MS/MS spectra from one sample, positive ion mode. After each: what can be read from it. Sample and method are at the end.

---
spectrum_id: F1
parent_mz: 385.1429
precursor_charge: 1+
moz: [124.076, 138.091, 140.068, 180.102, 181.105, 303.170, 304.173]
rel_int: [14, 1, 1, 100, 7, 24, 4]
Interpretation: Small ions: 124.076 C7H10NO+. Formula candidates: C17H25N2O6S+ (score 0.19, explains 78%). It comes off at 3.3 min.

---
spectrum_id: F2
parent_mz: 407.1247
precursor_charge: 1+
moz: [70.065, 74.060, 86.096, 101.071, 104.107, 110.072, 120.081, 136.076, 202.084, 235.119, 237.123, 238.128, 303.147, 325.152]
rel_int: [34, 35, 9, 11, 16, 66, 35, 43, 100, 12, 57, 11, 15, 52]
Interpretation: Small ions: 136.076 C8H10NO+, 120.081 C8H10N+, 110.072 C5H8N3+, 104.107 C5H14NO+, 101.071 C4H9N2O+, 86.096 C5H12N+, 74.060 C3H8NO+, 70.065 C4H8N+. It comes off at 3.3 min.

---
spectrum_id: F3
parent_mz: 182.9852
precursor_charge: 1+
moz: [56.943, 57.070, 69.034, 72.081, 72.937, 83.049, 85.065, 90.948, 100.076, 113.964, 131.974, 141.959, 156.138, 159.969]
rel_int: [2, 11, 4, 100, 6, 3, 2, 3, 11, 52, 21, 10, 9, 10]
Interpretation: Probably not a sample metabolite as such: iron adduct ion, FeC5H7N2O2+. It comes off at 3.3 min.

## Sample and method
Organism: Mus musculus
Acquired on: Q Exactive
Preparation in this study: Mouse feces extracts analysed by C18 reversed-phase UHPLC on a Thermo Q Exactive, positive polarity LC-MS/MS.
Sample: medium: high-fat diet; genotype: wild type; material: feces
Dataset: SEED - Fpr1
